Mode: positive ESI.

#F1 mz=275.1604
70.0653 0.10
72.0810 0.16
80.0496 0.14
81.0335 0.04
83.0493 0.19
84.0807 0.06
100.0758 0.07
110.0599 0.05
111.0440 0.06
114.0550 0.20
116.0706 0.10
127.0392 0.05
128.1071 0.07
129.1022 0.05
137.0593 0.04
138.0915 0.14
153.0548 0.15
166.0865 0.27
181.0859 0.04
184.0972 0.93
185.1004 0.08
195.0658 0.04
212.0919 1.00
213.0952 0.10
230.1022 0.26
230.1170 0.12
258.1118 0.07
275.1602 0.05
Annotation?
Ion formula probably C12H23N2O5+. (p = 0.86). RT 0.9 min.
Peak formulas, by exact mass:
70.0653: C4H8N+
72.0810: C4H10N+
80.0496: C5H6N+
81.0335: C5H5O+
83.0493: C5H7O+
84.0807: C5H10N+
100.0758: C5H10NO+
110.0599: C6H8NO+
111.0440: C6H7O2+
114.0550: C5H8NO2+
116.0706: C5H10NO2+
127.0392: C6H7O3+
128.1071: C7H14NO+
129.1022: C6H13N2O+
137.0593: C8H9O2+
138.0915: C8H12NO+
166.0865: C9H12NO2+
181.0859: C10H13O3+
184.0972: C9H14NO3+
212.0919: C10H14NO4+
230.1022: C10H16NO5+
275.1602: C12H23N2O5+ precursor

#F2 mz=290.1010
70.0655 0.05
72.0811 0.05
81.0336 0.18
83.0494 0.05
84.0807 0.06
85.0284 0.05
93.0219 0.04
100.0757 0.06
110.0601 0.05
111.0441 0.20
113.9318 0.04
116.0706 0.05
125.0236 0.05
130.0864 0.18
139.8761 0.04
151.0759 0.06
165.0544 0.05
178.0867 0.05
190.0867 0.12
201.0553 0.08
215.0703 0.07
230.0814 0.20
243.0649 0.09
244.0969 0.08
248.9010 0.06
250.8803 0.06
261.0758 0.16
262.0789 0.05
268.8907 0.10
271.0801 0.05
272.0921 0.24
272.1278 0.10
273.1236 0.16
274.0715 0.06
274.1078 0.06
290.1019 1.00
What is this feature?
Ion formula probably C15H16NO5+. This scan alone may not settle the call. (p = 0.62). RT 1.3 min.
Peak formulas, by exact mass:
70.0655: C4H8N+
72.0811: C4H10N+
81.0336: C5H5O+
83.0494: C5H7O+
84.0807: C5H10N+
85.0284: C4H5O2+
93.0219: C5H3NO+•
100.0757: C5H10NO+
110.0601: C6H8NO+
111.0441: C6H7O2+
116.0706: C5H10NO2+
125.0236: C6H5O3+
151.0759: C9H11O2+
165.0544: C9H9O3+
178.0867: C10H12NO2+
190.0867: C11H12NO2+
201.0553: C12H9O3+
215.0703: C13H11O3+
230.0814: C13H12NO3+
243.0649: C14H11O4+
244.0969: C14H14NO3+
261.0758: C14H13O5+
272.0921: C15H14NO4+
274.0715: C14H12NO5+
290.1019: C15H16NO5+ precursor

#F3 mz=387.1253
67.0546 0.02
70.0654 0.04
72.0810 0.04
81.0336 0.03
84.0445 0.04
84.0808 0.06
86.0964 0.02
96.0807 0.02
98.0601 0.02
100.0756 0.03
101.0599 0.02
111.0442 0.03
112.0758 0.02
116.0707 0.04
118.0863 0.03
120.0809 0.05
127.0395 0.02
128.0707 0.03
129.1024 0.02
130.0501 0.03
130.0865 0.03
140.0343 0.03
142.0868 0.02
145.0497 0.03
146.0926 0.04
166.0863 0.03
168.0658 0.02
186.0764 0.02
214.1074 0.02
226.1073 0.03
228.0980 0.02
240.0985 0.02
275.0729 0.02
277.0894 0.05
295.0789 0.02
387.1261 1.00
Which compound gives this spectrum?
Small ions: 168.0658 C8H10NO3+, 146.0926 C5H12N3O2+, 145.0497 C6H9O4+, 142.0868 C7H12NO2+, 140.0343 C6H6NO3+, 130.0865 C6H12NO2+, 130.0501 C5H8NO3+, 129.1024 C6H13N2O+, 128.0707 C6H10NO2+, 127.0395 C6H7O3+, 120.0809 C8H10N+, 118.0863 C5H12NO2+, 116.0707 C5H10NO2+, 112.0758 C6H10NO+, 111.0442 C6H7O2+, 101.0599 C5H9O2+, 100.0756 C5H10NO+, 98.0601 C5H8NO+, 96.0807 C6H10N+, 86.0964 C5H12N+, 84.0808 C5H10N+, 84.0445 C4H6NO+, 81.0336 C5H5O+, 72.0810 C4H10N+, 70.0654 C4H8N+, 67.0546 C5H7+. Tentative formulas, best first: C13H19N6O8+, score 0.17. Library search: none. RT 0.5 min.

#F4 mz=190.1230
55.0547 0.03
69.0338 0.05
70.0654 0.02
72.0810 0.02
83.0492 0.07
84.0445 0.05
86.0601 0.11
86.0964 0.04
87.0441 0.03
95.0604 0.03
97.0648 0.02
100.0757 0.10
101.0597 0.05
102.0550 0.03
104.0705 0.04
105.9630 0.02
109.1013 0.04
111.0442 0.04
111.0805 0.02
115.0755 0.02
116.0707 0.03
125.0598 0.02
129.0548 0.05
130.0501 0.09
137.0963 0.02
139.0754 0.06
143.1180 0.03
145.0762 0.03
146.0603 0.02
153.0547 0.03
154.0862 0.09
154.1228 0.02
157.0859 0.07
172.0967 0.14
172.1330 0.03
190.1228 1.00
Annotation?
Ion formula probably C12H16NO+. Another ion of the same compound would help confirm this. RT 0.5 min.

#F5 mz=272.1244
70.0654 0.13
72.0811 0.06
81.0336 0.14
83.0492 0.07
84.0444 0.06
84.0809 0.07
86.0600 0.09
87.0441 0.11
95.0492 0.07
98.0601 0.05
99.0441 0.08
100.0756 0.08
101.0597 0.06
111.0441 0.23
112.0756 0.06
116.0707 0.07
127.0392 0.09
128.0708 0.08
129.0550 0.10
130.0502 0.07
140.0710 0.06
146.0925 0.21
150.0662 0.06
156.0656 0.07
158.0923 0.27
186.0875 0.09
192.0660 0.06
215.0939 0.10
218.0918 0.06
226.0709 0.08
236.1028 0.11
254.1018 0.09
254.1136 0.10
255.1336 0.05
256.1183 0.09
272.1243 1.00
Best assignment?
Ion formula probably C11H18N3O5+. (p = 0.90). RT 0.5 min.
Peak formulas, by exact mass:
70.0654: C4H8N+
72.0811: C4H10N+
81.0336: C5H5O+
83.0492: C5H7O+
84.0444: C4H6NO+
84.0809: C5H10N+
86.0600: C4H8NO+
87.0441: C4H7O2+
95.0492: C6H7O+
98.0601: C5H8NO+
99.0441: C5H7O2+
100.0756: C5H10NO+
101.0597: C5H9O2+
111.0441: C6H7O2+
112.0756: C6H10NO+
116.0707: C5H10NO2+
127.0392: C6H7O3+
128.0708: C6H10NO2+
129.0550: C6H9O3+
130.0502: C5H8NO3+
140.0710: C7H10NO2+
146.0925: C5H12N3O2+
150.0662: C7H8N3O+
156.0656: C7H10NO3+
158.0923: C6H12N3O2+
186.0875: C7H12N3O3+
192.0660: C10H10NO3+
218.0918: C11H12N3O2+
226.0709: C10H12NO5+
236.1028: C11H14N3O3+
254.1136: C11H16N3O4+
272.1243: C11H18N3O5+ precursor

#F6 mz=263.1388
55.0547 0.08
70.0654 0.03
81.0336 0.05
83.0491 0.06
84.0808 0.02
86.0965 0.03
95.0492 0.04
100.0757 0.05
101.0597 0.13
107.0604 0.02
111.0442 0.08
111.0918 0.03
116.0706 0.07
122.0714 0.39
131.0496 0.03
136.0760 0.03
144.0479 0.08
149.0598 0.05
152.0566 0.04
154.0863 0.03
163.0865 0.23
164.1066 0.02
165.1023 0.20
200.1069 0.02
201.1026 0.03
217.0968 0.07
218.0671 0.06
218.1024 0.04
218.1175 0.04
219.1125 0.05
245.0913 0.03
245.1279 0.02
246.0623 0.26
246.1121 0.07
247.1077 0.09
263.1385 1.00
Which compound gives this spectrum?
C14H19N2O3+; most likely C14H18N2O3 as [M+H]+. No structure assigned. This scan alone may not settle the call. (p = 0.74). RT 0.7 min.
Peak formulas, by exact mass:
55.0547: C4H7+
70.0654: C4H8N+
81.0336: C5H5O+
83.0491: C5H7O+
84.0808: C5H10N+
86.0965: C5H12N+
95.0492: C6H7O+
100.0757: C5H10NO+
101.0597: C5H9O2+
107.0604: C6H7N2+
111.0442: C6H7O2+
111.0918: C6H11N2+
116.0706: C5H10NO2+
131.0496: C9H7O+
136.0760: C8H10NO+
149.0598: C9H9O2+
154.0863: C8H12NO2+
163.0865: C9H11N2O+
164.1066: C10H14NO+
165.1023: C9H13N2O+
200.1069: C13H14NO+
201.1026: C12H13N2O+
217.0968: C12H13N2O2+
218.1175: C13H16NO2+
219.1125: C12H15N2O2+
245.1279: C14H17N2O2+
246.1121: C14H16NO3+
247.1077: C13H15N2O3+
263.1385: C14H19N2O3+ precursor

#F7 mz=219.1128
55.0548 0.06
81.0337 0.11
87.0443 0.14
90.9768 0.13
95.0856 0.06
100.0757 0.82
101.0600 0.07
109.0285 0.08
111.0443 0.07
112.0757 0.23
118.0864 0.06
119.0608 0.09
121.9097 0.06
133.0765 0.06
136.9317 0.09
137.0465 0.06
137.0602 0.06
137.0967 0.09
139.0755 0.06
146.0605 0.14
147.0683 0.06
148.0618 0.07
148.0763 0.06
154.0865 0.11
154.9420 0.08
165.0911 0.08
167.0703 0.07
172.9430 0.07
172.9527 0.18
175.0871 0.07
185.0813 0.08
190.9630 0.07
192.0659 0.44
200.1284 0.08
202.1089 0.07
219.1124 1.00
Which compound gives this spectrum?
C12H15N2O2+; most likely C12H14N2O2 as [M+H]+. No structure assigned. (p = 0.82). RT 1.0 min.
Peak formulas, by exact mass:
55.0548: C4H7+
81.0337: C5H5O+
87.0443: C4H7O2+
95.0856: C7H11+
100.0757: C5H10NO+
101.0600: C5H9O2+
109.0285: C6H5O2+
111.0443: C6H7O2+
112.0757: C6H10NO+
119.0608: C7H7N2+
133.0765: C8H9N2+
137.0602: C8H9O2+
137.0967: C9H13O+
139.0755: C8H11O2+
146.0605: C9H8NO+
148.0763: C9H10NO+
154.0865: C8H12NO2+
165.0911: C10H13O2+
175.0871: C10H11N2O+
219.1124: C12H15N2O2+ precursor

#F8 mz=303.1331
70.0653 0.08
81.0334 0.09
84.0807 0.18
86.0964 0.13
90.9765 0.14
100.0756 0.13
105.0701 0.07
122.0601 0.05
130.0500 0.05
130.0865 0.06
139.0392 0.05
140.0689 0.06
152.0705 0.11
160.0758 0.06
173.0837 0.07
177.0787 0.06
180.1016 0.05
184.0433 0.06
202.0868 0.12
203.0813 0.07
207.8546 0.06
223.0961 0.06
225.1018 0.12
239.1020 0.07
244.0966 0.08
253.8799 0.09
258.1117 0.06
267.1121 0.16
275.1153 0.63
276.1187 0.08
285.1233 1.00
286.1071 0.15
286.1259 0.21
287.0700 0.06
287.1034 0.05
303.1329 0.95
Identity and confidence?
Ion formula probably C16H19N2O4+. This scan alone may not settle the call. (p = 0.69). RT 1.2 min.
Peak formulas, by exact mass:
70.0653: C4H8N+
81.0334: C5H5O+
84.0807: C5H10N+
86.0964: C5H12N+
100.0756: C5H10NO+
105.0701: C8H9+
122.0601: C7H8NO+
130.0500: C5H8NO3+
130.0865: C6H12NO2+
139.0392: C7H7O3+
152.0705: C8H10NO2+
160.0758: C10H10NO+
180.1016: C10H14NO2+
202.0868: C12H12NO2+
203.0813: C11H11N2O2+
223.0961: C12H15O4+
225.1018: C14H13N2O+
239.1020: C11H15N2O4+
244.0966: C14H14NO3+
258.1117: C15H16NO3+
267.1121: C16H15N2O2+
275.1153: C15H17NO4+•
285.1233: C16H17N2O3+
286.1071: C16H16NO4+
287.1034: C15H15N2O4+
303.1329: C16H19N2O4+ precursor

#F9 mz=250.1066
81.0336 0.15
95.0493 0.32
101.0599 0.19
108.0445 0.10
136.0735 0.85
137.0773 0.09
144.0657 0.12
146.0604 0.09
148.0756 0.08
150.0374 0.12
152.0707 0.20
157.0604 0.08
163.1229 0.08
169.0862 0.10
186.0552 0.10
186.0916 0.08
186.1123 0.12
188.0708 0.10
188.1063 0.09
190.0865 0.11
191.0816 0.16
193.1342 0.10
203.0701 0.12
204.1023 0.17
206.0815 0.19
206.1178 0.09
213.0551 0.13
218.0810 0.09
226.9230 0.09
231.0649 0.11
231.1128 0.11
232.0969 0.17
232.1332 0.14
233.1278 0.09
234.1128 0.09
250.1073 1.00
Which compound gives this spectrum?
Ion formula probably C13H16NO4+. This scan alone may not settle the call. (p = 0.84). RT 1.1 min.
Peak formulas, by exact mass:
81.0336: C5H5O+
95.0493: C6H7O+
101.0599: C5H9O2+
108.0445: C6H6NO+
144.0657: C6H10NO3+
146.0604: C9H8NO+
148.0756: C9H10NO+
152.0707: C8H10NO2+
169.0862: C9H13O3+
186.0552: C11H8NO2+
186.0916: C12H12NO+
188.0708: C11H10NO2+
188.1063: C12H14NO+
190.0865: C11H12NO2+
203.0701: C12H11O3+
204.1023: C12H14NO2+
206.0815: C11H12NO3+
206.1178: C12H16NO2+
218.0810: C12H12NO3+
232.0969: C13H14NO3+
250.1073: C13H16NO4+ precursor

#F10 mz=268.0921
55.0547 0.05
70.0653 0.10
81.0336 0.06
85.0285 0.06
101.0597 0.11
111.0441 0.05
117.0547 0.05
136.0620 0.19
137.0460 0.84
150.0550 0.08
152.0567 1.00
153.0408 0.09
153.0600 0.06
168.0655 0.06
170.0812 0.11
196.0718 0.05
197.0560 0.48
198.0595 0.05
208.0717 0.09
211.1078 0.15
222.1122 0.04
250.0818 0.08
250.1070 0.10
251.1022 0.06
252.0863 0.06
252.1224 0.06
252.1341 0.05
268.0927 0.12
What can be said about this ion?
Small ions: 170.0812 C8H12NO3+, 168.0655 C8H10NO3+, 137.0460 C5H5N4O+, 136.0620 C5H6N5+, 117.0547 C5H9O3+, 111.0441 C6H7O2+, 101.0597 C5H9O2+, 85.0285 C4H5O2+, 81.0336 C5H5O+, 70.0653 C4H8N+, 55.0547 C4H7+. No formula scored well. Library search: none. RT 0.4 min.

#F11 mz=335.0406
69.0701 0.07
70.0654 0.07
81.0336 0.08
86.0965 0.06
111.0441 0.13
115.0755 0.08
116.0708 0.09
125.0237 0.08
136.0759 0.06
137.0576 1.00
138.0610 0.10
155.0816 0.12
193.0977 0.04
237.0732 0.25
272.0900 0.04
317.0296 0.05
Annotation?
C10H16NaO9S+; most likely C10H16O9S as [M+Na]+. No structure assigned. (p = 0.82). RT 0.9 min.
Peak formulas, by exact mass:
69.0701: C5H9+
81.0336: C5H5O+
111.0441: C6H7O2+
115.0755: C6H11O2+
125.0237: C6H5O3+
137.0576: C6H10NaO2+
237.0732: C10H14NaO5+
317.0296: C10H14NaO8S+

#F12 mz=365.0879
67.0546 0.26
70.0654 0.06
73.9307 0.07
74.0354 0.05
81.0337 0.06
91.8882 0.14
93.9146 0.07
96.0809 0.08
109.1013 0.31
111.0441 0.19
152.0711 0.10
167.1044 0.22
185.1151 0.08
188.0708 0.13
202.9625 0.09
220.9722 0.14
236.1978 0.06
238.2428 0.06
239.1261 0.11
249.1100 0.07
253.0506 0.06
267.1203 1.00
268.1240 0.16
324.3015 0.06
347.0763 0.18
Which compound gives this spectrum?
C12H22NaO9S+; most likely C12H22O9S as [M+Na]+. No structure assigned. This scan alone may not settle the call. (p = 0.89). RT 1.2 min.
Peak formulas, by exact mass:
67.0546: C5H7+
81.0337: C5H5O+
109.1013: C8H13+
111.0441: C6H7O2+
167.1044: C8H16NaO2+
185.1151: C8H18NaO3+
202.9625: C4H4NaO6S+
220.9722: C4H6NaO7S+
239.1261: C11H20NaO4+
267.1203: C12H20NaO5+
347.0763: C12H20NaO8S+

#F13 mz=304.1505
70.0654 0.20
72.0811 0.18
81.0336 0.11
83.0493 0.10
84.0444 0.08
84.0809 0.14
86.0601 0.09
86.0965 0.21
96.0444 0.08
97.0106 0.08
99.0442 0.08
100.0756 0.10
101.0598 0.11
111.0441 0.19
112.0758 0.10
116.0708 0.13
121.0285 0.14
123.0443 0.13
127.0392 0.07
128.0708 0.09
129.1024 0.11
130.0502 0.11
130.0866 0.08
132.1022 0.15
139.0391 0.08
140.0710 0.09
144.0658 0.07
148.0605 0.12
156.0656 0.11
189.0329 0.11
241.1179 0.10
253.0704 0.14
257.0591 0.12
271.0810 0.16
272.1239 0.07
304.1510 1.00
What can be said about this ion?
Ion formula probably C12H22N3O6+. This scan alone may not settle the call. (p = 0.65). RT 0.4 min.
Peak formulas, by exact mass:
70.0654: C4H8N+
72.0811: C4H10N+
81.0336: C5H5O+
83.0493: C5H7O+
84.0444: C4H6NO+
84.0809: C5H10N+
86.0601: C4H8NO+
86.0965: C5H12N+
96.0444: C5H6NO+
99.0442: C5H7O2+
100.0756: C5H10NO+
101.0598: C5H9O2+
111.0441: C6H7O2+
112.0758: C6H10NO+
116.0708: C5H10NO2+
121.0285: C7H5O2+
123.0443: C7H7O2+
127.0392: C6H7O3+
128.0708: C6H10NO2+
129.1024: C6H13N2O+
130.0502: C5H8NO3+
130.0866: C6H12NO2+
132.1022: C6H14NO2+
139.0391: C7H7O3+
140.0710: C7H10NO2+
144.0658: C6H10NO3+
148.0605: C5H10NO4+
156.0656: C7H10NO3+
241.1179: C11H17N2O4+
272.1239: C11H18N3O5+
304.1510: C12H22N3O6+ precursor

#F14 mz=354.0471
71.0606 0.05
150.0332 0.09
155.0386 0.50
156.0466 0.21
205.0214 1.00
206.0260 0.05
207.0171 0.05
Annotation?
[M+H]+ of C8H15N7O3S3, probably Famotidine sulfoxide, NC(N)=Nc1nc(CS(=O)CCC(N)=NS(N)(=O)=O)cs1. Likely class: Azoles. (p = 0.72). RT 0.3 min.
Peak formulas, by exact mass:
71.0606: C3H7N2+
150.0332: C3H8N3O2S+
155.0386: C5H7N4S+ from *Cc1csc(N=C(N)N)n1
156.0466: C5H8N4S+•
205.0214: C5H9N4OS2+ from *S(=O)Cc1csc(N=C(N)N)n1
Chance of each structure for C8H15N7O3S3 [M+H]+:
Famotidine sulfoxide, NC(N)=Nc1nc(CS(=O)CCC(N)=NS(N)(=O)=O)cs1, p=72%
none of these, p=28%

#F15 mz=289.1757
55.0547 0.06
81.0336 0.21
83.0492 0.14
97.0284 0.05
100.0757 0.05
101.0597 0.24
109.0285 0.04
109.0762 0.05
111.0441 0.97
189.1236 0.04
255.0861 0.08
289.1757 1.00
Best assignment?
The ion is C13H25N2O5+. This scan alone may not settle the call. (p = 0.96). RT 0.8 min.
Peak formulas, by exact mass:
55.0547: C4H7+
81.0336: C5H5O+
83.0492: C5H7O+
97.0284: C5H5O2+
100.0757: C5H10NO+
101.0597: C5H9O2+
109.0285: C6H5O2+
109.0762: C6H9N2+
111.0441: C6H7O2+
189.1236: C8H17N2O3+
289.1757: C13H25N2O5+ precursor

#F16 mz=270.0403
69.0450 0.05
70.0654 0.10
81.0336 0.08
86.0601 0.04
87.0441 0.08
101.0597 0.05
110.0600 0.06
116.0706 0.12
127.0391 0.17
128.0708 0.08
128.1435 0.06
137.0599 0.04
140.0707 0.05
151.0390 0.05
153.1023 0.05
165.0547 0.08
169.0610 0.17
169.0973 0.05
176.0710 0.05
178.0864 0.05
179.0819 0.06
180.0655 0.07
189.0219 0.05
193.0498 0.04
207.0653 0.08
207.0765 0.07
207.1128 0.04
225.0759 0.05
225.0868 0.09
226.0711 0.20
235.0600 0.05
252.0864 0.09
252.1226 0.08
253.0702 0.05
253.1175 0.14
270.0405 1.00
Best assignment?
The ion is C9H13NNaO5S+. Another ion of the same compound would help confirm this. RT 0.6 min.

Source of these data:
Species: Homo sapiens
Instrument: Q Exactive
Study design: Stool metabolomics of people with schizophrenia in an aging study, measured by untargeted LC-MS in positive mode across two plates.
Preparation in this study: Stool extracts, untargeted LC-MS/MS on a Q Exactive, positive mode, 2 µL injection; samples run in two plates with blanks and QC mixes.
Method: positive mode, Q Exactive
Material: stool
Clinical group: schizophrenia
Dataset: Schizophrenia and aging study
